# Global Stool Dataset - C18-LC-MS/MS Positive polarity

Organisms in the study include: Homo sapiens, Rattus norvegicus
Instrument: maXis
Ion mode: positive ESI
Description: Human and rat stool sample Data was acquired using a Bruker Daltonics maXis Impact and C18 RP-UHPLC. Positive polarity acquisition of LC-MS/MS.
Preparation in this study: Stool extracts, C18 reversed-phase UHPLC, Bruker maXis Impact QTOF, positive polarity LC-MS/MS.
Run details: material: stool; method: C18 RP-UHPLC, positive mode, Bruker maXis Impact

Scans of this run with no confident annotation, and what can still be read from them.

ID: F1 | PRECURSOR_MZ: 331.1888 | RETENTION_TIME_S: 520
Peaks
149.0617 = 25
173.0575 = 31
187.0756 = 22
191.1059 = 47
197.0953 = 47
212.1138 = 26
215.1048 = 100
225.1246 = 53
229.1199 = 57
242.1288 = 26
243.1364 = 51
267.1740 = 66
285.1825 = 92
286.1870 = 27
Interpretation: [M+H]+ of C20H26O4; best candidate, uncertain: Carnosol, CC(C)c1cc2c(c(O)c1O)C13CCCC(C)(C)C1CC2OC3=O. Some main peaks are unassigned, so the spectrum may be mixed.

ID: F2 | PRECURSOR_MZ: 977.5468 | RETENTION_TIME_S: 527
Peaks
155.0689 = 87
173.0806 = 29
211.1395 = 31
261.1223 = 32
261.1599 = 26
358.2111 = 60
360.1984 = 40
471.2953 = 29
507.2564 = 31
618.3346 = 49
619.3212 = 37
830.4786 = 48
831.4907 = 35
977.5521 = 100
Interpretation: Tentatively Cyclolinopeptide E, CCC(C)C1NC(=O)C(Cc2ccccc2)NC(=O)C(C(C)CC)NC(=O)C2CCCN2C(=O)C(Cc2ccccc2)NC(=O)C(C(C)C)NC(=O)C(C(C)CC)NC(=O)C(CC[S+](C)[O-])NC1=O or a related isomer (C51H76N8O9S, [M+H]+). Likely class: Carboxylic acids and derivatives. This scan alone may not settle the call.
Fragment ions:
  m/z 211.1395 C6H19N4O4+
  m/z 977.5521 C51H77N8O9S+ precursor
Structure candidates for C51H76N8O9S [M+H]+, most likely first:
  CCC(C)C1N=C(O)C(Cc2ccccc2)N=C(O)C(CC(C)C)N=C(O)C2CCCN2C(=O)C(Cc2ccccc2)N=C(O)C(C(C)C)N=C(O)C(CC(C)C)N=C(O)C(CC[S+](C)[O-])N=C1O, p=0.30
  Cyclolinopeptide E, CCC(C)C1NC(=O)C(Cc2ccccc2)NC(=O)C(C(C)CC)NC(=O)C2CCCN2C(=O)C(Cc2ccccc2)NC(=O)C(C(C)C)NC(=O)C(C(C)CC)NC(=O)C(CC[S+](C)[O-])NC1=O, p=0.08
  not listed, p=0.62

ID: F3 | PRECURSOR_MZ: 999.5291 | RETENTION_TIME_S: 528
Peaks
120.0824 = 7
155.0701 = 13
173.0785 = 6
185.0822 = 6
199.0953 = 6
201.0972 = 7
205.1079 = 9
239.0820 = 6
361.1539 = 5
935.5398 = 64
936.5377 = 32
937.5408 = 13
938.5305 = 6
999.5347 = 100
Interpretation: Ion formula probably C51H76N8NaO9S+.
Fragment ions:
  m/z 201.0972 C7H13N4O3+
  m/z 938.5305 C50H73N7NaO9+
  m/z 999.5347 C51H76N8NaO9S+ precursor
Structure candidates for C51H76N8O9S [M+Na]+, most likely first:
  CCC(C)C1N=C(O)C(Cc2ccccc2)N=C(O)C(CC(C)C)N=C(O)C2CCCN2C(=O)C(Cc2ccccc2)N=C(O)C(C(C)C)N=C(O)C(CC(C)C)N=C(O)C(CC[S+](C)[O-])N=C1O, p=0.32
  Cyclolinopeptide E, CCC(C)C1NC(=O)C(Cc2ccccc2)NC(=O)C(C(C)CC)NC(=O)C2CCCN2C(=O)C(Cc2ccccc2)NC(=O)C(C(C)C)NC(=O)C(C(C)CC)NC(=O)C(CC[S+](C)[O-])NC1=O, p=0.04
  not listed, p=0.64

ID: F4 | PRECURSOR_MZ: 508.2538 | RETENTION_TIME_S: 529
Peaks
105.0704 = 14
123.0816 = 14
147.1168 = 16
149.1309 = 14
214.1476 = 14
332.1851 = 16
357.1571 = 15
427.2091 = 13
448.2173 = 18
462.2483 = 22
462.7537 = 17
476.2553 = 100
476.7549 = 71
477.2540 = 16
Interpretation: Mass differences fit CH2O2 to 462.2483. Fragments with one fitting formula: 147.1168 C11H15+, 105.0704 C8H9+.

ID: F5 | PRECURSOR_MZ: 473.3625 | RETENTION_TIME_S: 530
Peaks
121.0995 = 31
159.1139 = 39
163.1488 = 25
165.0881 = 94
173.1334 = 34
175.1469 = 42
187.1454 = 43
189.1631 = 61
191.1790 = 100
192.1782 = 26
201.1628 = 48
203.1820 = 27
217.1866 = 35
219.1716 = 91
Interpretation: The ion is C30H49O4+. Some main peaks are unassigned, so the spectrum may be mixed.

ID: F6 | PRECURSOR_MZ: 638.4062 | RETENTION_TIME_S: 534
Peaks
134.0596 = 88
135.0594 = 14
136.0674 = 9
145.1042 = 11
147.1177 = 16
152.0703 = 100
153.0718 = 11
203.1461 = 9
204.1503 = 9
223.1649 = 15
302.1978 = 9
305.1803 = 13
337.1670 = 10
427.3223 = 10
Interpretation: Ion formula probably C38H56NO7+. This scan alone may not settle the call.
Fragment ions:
  m/z 134.0596 C8H8NO+
  m/z 147.1177 C11H15+
  m/z 152.0703 C8H10NO2+
  m/z 302.1978 C15H28NO5+
  m/z 337.1670 C21H23NO3+•

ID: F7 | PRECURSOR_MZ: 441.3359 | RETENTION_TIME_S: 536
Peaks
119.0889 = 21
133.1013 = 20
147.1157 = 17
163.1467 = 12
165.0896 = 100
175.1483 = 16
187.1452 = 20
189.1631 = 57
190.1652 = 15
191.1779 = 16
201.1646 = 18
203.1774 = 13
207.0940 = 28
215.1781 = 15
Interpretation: Ion formula probably C29H45O3+.
Fragment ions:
  m/z 133.1013 C10H13+
  m/z 147.1157 C11H15+
  m/z 163.1467 C12H19+
  m/z 165.0896 C10H13O2+
  m/z 175.1483 C13H19+
  m/z 189.1631 C14H21+
  m/z 191.1779 C14H23+
  m/z 201.1646 C15H21+
  m/z 215.1781 C16H23+

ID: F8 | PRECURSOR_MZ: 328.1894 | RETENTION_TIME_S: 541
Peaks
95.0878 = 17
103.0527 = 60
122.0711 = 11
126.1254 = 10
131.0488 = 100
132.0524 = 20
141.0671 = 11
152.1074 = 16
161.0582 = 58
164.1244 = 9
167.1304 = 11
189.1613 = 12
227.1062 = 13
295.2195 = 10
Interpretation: The ion is C20H26NO3+. This scan alone may not settle the call.
